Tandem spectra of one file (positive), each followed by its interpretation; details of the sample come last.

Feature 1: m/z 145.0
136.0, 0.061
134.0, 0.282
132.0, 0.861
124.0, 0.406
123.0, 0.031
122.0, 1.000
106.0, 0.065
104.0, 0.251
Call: Reads as inorganic or metal-containing ion. It comes off at 14.8 min.

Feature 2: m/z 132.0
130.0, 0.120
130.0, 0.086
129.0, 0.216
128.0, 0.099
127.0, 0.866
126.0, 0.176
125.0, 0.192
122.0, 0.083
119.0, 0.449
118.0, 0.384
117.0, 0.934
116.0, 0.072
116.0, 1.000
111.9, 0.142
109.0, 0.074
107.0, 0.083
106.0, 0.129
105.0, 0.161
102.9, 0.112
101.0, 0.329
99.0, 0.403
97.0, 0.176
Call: Reads as inorganic or metal-containing ion. It comes off at 14.8 min.

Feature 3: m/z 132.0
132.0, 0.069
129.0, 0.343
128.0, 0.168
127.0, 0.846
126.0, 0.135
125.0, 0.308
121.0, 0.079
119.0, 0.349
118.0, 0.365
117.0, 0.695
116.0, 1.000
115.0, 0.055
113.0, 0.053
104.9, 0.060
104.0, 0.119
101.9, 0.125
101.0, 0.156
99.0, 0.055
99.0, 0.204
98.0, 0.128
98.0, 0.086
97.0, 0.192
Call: Reads as inorganic or metal-containing ion. It comes off at 14.7 min.

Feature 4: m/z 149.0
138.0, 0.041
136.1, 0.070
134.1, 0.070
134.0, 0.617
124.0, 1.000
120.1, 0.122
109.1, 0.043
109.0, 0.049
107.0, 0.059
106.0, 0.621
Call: Reads as inorganic or metal-containing ion. It comes off at 15.2 min.

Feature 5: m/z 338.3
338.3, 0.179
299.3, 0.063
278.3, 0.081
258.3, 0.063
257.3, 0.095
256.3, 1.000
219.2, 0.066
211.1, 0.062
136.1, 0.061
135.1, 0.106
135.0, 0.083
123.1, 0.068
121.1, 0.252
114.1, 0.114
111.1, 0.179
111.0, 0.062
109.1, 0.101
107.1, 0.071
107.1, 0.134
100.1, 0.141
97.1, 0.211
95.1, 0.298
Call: Ion formula probably C22H44NO+. It comes off at 15.1 min.

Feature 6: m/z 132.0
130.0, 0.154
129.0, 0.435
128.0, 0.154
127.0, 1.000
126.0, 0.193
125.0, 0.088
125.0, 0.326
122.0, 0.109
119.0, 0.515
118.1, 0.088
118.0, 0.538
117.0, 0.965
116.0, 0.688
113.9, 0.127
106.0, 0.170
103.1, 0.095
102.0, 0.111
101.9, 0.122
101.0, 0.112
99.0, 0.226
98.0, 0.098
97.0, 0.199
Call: Reads as inorganic or metal-containing ion. It comes off at 14.9 min.

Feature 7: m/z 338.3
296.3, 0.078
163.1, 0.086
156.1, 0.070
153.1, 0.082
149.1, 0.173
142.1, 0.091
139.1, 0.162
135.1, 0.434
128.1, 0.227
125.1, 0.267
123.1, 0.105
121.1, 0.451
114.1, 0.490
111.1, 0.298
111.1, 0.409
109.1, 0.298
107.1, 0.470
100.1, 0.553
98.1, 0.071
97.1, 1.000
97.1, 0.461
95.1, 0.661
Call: A weak lead: FA 22:1 amide, C22H43NO, [M+H]+. It comes off at 15.3 min.

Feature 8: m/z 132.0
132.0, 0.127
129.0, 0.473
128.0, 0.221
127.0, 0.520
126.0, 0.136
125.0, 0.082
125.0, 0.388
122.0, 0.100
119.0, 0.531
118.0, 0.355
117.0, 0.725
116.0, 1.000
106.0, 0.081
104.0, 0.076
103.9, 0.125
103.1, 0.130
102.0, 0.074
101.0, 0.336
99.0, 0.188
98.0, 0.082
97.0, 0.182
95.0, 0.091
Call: Reads as inorganic or metal-containing ion. It comes off at 14.9 min.

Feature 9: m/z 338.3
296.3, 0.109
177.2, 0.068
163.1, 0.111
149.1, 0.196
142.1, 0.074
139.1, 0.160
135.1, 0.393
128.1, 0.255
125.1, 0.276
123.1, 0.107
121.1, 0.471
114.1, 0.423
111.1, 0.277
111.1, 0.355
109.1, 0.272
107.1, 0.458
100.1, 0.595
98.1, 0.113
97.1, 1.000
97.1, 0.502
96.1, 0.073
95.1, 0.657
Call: A weak lead: FA 22:1 amide, C22H43NO, [M+H]+. It comes off at 15.3 min.

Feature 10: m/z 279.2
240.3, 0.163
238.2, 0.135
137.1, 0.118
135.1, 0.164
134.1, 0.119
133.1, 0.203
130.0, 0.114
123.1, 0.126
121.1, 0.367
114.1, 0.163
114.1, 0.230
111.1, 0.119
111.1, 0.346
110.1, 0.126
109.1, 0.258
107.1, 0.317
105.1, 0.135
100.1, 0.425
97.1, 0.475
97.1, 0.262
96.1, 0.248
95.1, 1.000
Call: Ion C16H23O4+, likely [M+H]+ of C16H22O4; structure open. This scan alone may not settle the call. It comes off at 15.2 min.

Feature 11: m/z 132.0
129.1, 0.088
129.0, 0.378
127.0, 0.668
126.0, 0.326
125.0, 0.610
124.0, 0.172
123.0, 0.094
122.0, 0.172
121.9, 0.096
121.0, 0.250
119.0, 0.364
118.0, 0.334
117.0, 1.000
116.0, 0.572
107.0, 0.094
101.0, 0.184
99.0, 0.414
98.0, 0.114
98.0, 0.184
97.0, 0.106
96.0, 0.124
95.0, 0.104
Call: Reads as inorganic or metal-containing ion. It comes off at 14.8 min.

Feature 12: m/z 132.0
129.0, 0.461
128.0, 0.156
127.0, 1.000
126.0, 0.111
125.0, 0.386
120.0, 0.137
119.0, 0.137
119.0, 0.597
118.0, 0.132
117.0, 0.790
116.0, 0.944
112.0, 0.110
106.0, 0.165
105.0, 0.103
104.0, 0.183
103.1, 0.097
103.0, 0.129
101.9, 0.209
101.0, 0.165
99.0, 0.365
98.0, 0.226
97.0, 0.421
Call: Reads as inorganic or metal-containing ion. It comes off at 14.9 min.

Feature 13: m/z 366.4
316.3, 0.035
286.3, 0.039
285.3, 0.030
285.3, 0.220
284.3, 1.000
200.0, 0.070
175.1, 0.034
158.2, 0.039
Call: [M+H]+ of C24H47NO; probably N-cyclohexyloctadecanamide, CCCCCCCCCCCCCCCCCC(=O)NC1CCCCC1 or a near isomer. This scan alone may not settle the call. It comes off at 15.7 min.
Candidates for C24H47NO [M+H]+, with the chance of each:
  N-cyclohexyloctadecanamide, CCCCCCCCCCCCCCCCCC(=O)NC1CCCCC1 0.73
  not listed 0.27

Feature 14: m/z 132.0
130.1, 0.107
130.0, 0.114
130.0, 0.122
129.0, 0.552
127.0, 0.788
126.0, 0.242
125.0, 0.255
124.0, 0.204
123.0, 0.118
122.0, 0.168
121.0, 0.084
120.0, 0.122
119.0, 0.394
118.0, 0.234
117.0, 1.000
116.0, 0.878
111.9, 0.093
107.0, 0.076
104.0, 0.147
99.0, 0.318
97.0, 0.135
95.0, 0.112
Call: Reads as inorganic or metal-containing ion. It comes off at 15.0 min.

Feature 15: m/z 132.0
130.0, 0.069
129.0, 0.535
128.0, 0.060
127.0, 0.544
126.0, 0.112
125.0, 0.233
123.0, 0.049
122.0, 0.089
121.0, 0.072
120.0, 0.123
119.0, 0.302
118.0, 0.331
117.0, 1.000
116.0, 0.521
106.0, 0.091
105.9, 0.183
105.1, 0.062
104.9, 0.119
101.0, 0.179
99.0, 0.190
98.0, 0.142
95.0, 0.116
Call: Reads as inorganic or metal-containing ion. It comes off at 14.9 min.

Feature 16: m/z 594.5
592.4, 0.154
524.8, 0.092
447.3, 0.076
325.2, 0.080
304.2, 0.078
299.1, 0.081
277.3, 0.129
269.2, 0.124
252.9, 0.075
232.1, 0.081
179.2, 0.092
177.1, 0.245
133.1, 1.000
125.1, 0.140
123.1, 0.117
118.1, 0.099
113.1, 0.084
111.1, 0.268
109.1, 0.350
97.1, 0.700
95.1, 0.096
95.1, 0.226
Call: Ion C32H68NO8+, likely [M+NH4]+ of C32H64O8; structure open. This scan alone may not settle the call. It comes off at 15.0 min.
Candidates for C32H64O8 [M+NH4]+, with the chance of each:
  CCCCCCCCC=CCCCCCCCCOCCOCCOCCOCCOCCOCCOCCO 0.41
  not listed 0.59

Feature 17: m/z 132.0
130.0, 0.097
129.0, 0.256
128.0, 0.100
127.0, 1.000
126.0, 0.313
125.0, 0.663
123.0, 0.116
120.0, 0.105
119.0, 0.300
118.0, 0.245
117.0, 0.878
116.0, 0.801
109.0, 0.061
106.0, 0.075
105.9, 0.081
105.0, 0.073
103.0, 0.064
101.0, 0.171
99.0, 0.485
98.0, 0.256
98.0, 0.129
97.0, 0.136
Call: Reads as inorganic or metal-containing ion. It comes off at 14.8 min.

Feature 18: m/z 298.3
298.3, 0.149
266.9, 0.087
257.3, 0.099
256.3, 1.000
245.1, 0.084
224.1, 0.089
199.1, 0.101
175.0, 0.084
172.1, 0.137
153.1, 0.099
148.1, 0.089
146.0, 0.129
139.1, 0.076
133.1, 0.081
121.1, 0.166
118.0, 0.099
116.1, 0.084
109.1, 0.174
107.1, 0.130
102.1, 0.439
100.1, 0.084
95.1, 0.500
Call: Ion formula probably C19H40NO+. This scan alone may not settle the call. It comes off at 14.7 min.

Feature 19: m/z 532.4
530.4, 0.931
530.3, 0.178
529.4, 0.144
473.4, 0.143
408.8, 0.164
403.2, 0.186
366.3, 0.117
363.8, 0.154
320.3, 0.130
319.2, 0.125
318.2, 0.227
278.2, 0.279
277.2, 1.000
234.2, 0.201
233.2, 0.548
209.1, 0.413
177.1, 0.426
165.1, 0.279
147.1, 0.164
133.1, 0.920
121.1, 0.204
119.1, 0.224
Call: Ion formula probably C28H54NO8+. It comes off at 15.6 min.

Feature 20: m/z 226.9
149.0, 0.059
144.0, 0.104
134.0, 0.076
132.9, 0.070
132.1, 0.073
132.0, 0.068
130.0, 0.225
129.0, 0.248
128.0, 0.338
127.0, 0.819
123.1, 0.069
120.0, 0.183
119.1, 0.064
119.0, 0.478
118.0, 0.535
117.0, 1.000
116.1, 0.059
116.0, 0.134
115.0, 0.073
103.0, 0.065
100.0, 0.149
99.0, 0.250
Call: Reads as inorganic or metal-containing ion. It comes off at 15.0 min.

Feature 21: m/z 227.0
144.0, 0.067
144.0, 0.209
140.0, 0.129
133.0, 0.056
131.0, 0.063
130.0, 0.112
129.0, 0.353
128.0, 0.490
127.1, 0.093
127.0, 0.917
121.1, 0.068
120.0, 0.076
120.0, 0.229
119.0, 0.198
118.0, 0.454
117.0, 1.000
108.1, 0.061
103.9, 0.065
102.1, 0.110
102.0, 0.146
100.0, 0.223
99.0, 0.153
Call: Reads as inorganic or metal-containing ion. It comes off at 15.0 min.

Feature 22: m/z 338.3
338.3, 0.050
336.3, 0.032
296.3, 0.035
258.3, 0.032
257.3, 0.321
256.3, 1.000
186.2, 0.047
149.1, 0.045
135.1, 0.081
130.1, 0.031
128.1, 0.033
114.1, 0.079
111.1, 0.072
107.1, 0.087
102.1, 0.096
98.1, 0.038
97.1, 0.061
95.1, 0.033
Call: Ion formula probably C22H44NO+. It comes off at 15.1 min.

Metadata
Acquired on: compact
Study design: Wild type and laeA regulator mutant Penicillium solitum were grown on cheese curd agar and extracted with acetonitrile. The design compares the secondary metabolite profiles of the mutant with wild type, with an uninoculated agar control.
Preparation in this study: Cultures grown on Cheese Curd Agar, extracted with acetonitrile, analysed by LC-MS/MS on a Bruker compact instrument.
Method: LC-MS/MS, Bruker compact
Extract: acetonitrile
Run type: medium control
Medium: Cheese Curd Agar
Dataset: 20200304 WT laeA P.solitum extracts
MassIVE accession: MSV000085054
